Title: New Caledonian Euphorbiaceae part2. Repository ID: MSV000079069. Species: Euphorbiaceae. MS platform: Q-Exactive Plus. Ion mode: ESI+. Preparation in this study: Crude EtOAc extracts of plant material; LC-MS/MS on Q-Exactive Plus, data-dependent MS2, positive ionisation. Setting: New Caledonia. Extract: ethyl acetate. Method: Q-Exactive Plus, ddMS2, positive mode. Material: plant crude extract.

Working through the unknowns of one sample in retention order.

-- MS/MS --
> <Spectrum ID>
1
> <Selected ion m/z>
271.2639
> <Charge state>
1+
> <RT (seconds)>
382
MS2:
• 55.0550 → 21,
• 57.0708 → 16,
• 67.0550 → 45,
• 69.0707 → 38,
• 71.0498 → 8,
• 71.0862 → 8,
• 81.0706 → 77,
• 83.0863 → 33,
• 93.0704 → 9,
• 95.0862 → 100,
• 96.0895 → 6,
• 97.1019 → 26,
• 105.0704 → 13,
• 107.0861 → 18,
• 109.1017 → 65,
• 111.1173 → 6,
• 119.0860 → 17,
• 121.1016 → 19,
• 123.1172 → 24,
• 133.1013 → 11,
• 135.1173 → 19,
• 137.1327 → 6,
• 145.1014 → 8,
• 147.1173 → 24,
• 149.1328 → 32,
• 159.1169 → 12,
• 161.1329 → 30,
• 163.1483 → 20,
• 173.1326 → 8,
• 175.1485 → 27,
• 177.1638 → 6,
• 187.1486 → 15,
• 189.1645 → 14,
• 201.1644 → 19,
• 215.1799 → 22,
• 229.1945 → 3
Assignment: By mass alone: 111.1173 C8H15+, 97.1019 C7H13+, 83.0863 C6H11+, 71.0862 C5H11+, 71.0498 C4H7O+, 69.0707 C5H9+, 67.0550 C5H7+, 57.0708 C4H9+, 55.0550 C4H7+.

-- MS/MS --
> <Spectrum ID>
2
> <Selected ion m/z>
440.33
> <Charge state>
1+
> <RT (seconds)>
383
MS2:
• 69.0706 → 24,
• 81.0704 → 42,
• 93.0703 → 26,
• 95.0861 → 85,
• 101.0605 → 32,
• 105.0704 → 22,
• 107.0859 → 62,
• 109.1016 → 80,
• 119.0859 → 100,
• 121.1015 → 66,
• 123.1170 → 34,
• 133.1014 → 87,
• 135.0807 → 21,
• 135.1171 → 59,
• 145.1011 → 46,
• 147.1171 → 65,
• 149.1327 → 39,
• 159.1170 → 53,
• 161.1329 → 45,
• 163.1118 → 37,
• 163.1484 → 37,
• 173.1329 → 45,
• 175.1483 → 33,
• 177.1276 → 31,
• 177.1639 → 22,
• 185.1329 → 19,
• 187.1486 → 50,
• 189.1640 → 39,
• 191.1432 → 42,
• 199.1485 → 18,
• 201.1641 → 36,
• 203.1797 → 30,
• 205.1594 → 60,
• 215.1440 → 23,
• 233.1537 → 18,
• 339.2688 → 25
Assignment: By mass alone: 173.1329 C13H17+, 163.1484 C12H19+, 119.0859 C9H11+, 109.1016 C8H13+, 107.0859 C8H11+, 105.0704 C8H9+, 101.0605 C5H9O2+, 95.0861 C7H11+, 93.0703 C7H9+, 81.0704 C6H9+, 69.0706 C5H9+.

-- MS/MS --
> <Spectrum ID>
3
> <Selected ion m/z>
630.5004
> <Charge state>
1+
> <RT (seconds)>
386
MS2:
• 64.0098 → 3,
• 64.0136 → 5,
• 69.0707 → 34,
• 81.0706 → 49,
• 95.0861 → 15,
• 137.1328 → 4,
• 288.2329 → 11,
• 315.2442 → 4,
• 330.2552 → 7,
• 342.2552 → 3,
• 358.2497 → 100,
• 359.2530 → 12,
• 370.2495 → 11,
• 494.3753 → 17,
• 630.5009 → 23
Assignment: By mass alone: 95.0861 C7H11+, 81.0706 C6H9+, 69.0707 C5H9+.

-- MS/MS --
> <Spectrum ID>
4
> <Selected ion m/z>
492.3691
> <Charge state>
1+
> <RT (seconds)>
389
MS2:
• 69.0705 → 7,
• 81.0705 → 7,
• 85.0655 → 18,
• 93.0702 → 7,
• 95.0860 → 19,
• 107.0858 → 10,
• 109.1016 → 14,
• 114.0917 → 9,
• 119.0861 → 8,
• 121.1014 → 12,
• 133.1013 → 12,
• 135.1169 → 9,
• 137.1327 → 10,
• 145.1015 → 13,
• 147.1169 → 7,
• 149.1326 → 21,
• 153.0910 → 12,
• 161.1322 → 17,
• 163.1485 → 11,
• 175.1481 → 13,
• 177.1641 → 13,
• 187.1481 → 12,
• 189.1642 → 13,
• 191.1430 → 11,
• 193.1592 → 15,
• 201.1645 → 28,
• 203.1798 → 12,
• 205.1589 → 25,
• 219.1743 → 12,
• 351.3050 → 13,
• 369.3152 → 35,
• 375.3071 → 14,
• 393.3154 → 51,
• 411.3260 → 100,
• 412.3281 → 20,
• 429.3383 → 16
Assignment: By mass alone: 163.1485 C12H19+, 137.1327 C10H17+, 119.0861 C9H11+, 109.1016 C8H13+, 107.0858 C8H11+, 95.0860 C7H11+, 93.0702 C7H9+, 85.0655 C5H9O+, 81.0705 C6H9+, 69.0705 C5H9+.

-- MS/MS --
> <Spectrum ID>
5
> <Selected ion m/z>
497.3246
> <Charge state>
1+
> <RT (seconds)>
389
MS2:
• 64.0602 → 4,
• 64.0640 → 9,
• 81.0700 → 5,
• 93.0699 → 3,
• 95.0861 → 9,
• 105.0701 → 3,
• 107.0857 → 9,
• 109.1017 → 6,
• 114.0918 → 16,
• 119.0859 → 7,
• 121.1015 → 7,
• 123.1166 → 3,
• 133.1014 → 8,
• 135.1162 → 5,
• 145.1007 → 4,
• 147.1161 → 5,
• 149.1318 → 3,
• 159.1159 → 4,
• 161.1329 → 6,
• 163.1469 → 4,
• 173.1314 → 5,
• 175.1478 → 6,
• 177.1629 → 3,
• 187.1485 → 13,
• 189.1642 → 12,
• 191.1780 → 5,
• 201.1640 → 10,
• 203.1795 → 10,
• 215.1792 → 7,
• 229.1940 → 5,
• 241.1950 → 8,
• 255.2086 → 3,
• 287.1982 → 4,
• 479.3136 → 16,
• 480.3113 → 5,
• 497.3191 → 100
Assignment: By mass alone: 119.0859 C9H11+, 109.1017 C8H13+, 107.0857 C8H11+, 105.0701 C8H9+, 95.0861 C7H11+, 93.0699 C7H9+, 81.0700 C6H9+.

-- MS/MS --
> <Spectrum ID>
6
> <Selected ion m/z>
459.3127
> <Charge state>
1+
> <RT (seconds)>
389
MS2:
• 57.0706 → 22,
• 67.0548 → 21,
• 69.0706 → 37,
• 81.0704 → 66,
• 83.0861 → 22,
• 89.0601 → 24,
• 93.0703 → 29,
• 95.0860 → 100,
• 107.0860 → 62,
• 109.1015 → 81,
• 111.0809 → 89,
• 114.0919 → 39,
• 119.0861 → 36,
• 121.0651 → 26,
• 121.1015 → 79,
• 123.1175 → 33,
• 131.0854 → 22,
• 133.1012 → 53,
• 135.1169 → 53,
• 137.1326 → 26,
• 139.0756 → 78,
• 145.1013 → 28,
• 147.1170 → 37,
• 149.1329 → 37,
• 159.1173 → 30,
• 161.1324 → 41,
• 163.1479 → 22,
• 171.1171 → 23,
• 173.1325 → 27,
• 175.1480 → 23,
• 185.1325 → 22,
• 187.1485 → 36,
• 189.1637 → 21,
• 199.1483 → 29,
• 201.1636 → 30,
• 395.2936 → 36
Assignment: By mass alone: 173.1325 C13H17+, 171.1171 C13H15+, 163.1479 C12H19+, 137.1326 C10H17+, 131.0854 C10H11+, 119.0861 C9H11+, 109.1015 C8H13+, 107.0860 C8H11+, 95.0860 C7H11+, 93.0703 C7H9+, 89.0601 C4H9O2+, 83.0861 C6H11+, 81.0704 C6H9+, 69.0706 C5H9+, 67.0548 C5H7+, 57.0706 C4H9+. Commonly read as 89.0601 (polyethylene glycol unit), though other structures fit.

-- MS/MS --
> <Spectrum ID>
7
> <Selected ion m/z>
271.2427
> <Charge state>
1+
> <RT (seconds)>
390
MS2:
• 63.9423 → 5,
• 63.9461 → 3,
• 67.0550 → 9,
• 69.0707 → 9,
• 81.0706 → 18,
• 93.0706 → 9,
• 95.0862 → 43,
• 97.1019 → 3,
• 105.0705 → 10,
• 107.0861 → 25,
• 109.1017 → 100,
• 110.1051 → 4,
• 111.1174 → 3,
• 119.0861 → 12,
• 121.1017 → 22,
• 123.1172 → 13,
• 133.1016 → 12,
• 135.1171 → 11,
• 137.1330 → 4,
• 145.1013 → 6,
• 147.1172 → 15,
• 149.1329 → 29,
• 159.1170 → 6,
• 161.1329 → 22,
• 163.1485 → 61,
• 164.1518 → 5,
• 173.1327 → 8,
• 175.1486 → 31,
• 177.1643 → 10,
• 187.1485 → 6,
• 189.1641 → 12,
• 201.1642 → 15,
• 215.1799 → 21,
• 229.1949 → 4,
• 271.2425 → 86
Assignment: By mass alone: 173.1327 C13H17+, 163.1485 C12H19+, 119.0861 C9H11+, 109.1017 C8H13+, 107.0861 C8H11+, 105.0705 C8H9+, 95.0862 C7H11+, 93.0706 C7H9+, 81.0706 C6H9+, 69.0707 C5H9+, 67.0550 C5H7+.

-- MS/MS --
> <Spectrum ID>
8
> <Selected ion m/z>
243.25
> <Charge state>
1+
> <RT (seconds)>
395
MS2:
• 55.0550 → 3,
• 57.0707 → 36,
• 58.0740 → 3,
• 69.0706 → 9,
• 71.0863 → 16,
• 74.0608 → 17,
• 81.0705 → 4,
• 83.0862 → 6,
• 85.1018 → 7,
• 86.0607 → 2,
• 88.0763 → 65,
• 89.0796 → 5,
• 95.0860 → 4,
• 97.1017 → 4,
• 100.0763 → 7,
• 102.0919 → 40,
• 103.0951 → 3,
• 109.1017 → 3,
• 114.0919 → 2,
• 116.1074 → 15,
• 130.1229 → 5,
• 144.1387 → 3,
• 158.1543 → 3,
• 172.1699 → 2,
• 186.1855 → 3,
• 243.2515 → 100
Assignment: Unassigned.

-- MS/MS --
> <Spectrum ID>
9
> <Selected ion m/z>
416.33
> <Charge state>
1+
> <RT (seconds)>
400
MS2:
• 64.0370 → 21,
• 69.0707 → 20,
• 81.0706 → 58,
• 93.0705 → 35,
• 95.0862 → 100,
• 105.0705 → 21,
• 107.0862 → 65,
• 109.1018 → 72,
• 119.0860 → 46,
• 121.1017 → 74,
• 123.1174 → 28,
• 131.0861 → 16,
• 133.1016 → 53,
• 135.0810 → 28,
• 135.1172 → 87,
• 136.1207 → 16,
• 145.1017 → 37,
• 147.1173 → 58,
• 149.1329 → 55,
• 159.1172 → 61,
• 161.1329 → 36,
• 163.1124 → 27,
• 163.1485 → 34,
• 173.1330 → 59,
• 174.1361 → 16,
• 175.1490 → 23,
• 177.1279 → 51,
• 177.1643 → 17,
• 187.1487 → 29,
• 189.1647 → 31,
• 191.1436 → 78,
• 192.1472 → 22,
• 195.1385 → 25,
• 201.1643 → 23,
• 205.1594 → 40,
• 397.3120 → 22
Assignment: By mass alone: 173.1330 C13H17+, 163.1485 C12H19+, 131.0861 C10H11+, 119.0860 C9H11+, 109.1018 C8H13+, 107.0862 C8H11+, 105.0705 C8H9+, 95.0862 C7H11+, 93.0705 C7H9+, 81.0706 C6H9+, 69.0707 C5H9+.

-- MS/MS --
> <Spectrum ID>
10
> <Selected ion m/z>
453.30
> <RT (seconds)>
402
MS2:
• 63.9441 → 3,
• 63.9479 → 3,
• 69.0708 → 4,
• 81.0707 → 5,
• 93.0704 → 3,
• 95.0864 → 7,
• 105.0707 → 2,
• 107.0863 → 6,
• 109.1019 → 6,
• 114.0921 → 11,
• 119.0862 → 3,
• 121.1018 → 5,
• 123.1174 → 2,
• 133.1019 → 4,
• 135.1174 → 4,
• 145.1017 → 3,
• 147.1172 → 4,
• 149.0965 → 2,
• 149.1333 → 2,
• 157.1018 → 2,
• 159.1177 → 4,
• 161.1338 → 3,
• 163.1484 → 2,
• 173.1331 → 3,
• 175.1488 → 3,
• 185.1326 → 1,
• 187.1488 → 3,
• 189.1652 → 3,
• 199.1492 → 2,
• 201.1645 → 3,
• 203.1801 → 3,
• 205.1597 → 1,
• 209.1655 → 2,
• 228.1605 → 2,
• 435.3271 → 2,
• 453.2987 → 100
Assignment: By mass alone: 173.1331 C13H17+, 163.1484 C12H19+, 157.1018 C12H13+, 119.0862 C9H11+, 114.0921 C6H12NO+, 109.1019 C8H13+, 107.0863 C8H11+, 105.0707 C8H9+, 95.0864 C7H11+, 93.0704 C7H9+, 81.0707 C6H9+, 69.0708 C5H9+.

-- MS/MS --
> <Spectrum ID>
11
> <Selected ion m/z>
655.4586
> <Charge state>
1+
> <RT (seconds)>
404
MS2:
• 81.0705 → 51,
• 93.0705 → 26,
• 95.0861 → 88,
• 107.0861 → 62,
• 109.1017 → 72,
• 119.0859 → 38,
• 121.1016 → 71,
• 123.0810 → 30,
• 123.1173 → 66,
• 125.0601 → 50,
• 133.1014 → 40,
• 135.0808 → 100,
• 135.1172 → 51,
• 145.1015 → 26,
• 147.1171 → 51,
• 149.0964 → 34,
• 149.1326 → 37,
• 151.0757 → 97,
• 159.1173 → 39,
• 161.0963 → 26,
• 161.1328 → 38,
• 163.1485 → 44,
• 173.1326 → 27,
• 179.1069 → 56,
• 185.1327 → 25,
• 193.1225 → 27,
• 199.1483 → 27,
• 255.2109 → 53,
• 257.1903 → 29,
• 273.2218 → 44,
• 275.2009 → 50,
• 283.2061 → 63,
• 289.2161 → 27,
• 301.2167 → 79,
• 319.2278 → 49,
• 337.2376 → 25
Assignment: By mass alone: 173.1326 C13H17+, 163.1485 C12H19+, 119.0859 C9H11+, 109.1017 C8H13+, 107.0861 C8H11+, 95.0861 C7H11+, 93.0705 C7H9+, 81.0705 C6H9+.

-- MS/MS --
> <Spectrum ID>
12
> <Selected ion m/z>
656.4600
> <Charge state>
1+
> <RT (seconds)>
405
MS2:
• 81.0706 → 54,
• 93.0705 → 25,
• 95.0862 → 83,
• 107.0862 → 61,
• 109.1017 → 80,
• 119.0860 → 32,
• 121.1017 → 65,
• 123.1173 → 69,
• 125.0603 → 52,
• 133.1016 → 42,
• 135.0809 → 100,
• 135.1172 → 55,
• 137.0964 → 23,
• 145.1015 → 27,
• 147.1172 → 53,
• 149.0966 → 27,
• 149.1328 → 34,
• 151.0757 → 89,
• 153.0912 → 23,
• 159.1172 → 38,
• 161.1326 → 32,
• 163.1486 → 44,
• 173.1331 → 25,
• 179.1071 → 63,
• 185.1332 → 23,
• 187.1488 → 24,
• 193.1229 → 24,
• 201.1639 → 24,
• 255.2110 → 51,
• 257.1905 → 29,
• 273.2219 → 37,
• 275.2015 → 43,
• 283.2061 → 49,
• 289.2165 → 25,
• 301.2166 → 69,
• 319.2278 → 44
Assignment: By mass alone: 173.1331 C13H17+, 163.1486 C12H19+, 119.0860 C9H11+, 109.1017 C8H13+, 107.0862 C8H11+, 95.0862 C7H11+, 93.0705 C7H9+, 81.0706 C6H9+.

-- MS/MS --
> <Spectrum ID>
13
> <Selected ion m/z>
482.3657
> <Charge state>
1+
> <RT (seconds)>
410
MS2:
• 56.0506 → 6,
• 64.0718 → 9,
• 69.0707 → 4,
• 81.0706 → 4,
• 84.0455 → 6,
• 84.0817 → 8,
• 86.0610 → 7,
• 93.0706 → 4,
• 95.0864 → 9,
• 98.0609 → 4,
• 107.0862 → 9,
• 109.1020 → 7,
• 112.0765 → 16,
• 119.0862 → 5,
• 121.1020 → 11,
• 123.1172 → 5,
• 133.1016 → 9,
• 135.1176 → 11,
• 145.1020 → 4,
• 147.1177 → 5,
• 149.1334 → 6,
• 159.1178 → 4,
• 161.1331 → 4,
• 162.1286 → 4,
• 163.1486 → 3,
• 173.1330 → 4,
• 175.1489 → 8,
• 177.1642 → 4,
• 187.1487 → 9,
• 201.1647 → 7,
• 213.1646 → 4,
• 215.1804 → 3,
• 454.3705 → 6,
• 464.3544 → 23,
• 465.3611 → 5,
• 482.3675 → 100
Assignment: By mass alone: 173.1330 C13H17+, 163.1486 C12H19+, 162.1286 C11H16N+, 119.0862 C9H11+, 112.0765 C6H10NO+, 109.1020 C8H13+, 107.0862 C8H11+, 98.0609 C5H8NO+, 95.0864 C7H11+, 93.0706 C7H9+, 86.0610 C4H8NO+, 84.0817 C5H10N+, 84.0455 C4H6NO+, 81.0706 C6H9+, 69.0707 C5H9+, 56.0506 C3H6N+. Commonly read as 84.0817 (lysine or pipecolate immonium), 84.0455 (glutamate or glutamine fragment), though other structures fit.

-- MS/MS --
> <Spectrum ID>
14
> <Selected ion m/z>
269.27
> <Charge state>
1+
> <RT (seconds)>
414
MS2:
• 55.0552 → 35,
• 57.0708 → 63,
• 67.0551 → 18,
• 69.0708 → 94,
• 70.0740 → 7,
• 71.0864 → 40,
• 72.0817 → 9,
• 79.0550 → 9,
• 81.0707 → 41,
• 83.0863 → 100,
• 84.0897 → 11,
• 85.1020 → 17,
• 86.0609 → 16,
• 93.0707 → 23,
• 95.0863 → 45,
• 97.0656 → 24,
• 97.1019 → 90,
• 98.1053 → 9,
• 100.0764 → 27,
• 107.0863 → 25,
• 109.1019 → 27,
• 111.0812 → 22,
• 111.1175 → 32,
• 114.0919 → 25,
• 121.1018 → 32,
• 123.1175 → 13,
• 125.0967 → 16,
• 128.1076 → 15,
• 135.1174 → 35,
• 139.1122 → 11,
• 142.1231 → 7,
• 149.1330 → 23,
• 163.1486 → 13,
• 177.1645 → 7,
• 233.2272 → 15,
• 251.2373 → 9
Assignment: By mass alone: 72.0817 C4H10N+, 69.0708 C5H9+, 67.0551 C5H7+, 57.0708 C4H9+, 55.0552 C4H7+.

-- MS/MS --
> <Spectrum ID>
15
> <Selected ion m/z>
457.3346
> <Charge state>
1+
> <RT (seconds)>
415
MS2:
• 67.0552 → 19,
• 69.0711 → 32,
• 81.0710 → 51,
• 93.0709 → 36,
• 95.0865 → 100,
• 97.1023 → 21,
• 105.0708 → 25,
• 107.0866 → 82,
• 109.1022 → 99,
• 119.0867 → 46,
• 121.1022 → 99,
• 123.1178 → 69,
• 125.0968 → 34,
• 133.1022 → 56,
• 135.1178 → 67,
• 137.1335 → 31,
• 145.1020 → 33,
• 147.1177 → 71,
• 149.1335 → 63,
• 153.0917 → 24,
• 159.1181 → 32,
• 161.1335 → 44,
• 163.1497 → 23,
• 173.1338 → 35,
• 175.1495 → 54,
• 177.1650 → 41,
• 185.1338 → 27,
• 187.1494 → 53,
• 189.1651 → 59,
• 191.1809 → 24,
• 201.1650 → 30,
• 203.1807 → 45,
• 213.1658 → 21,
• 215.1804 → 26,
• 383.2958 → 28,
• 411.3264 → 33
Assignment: By mass alone: 173.1338 C13H17+, 163.1497 C12H19+, 137.1335 C10H17+, 119.0867 C9H11+, 109.1022 C8H13+, 107.0866 C8H11+, 105.0708 C8H9+, 97.1023 C7H13+, 95.0865 C7H11+, 93.0709 C7H9+, 81.0710 C6H9+, 69.0711 C5H9+, 67.0552 C5H7+.

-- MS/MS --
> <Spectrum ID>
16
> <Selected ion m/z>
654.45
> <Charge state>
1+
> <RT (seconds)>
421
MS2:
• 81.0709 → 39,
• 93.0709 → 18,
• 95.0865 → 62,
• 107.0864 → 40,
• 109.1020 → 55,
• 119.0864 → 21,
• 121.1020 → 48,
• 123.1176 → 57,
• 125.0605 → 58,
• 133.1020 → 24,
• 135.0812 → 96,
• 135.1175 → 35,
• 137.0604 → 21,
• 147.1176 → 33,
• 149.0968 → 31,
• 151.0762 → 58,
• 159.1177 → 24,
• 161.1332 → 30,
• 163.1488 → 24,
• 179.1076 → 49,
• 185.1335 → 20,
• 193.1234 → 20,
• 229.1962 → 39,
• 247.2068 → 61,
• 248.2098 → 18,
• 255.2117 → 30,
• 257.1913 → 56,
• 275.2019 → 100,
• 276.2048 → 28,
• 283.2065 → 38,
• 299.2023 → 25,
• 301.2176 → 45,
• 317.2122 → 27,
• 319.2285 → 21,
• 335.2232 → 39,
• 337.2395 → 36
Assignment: By mass alone: 163.1488 C12H19+, 135.0812 C9H11O+, 125.0605 C7H9O2+, 119.0864 C9H11+, 109.1020 C8H13+, 107.0864 C8H11+, 95.0865 C7H11+, 93.0709 C7H9+, 81.0709 C6H9+.
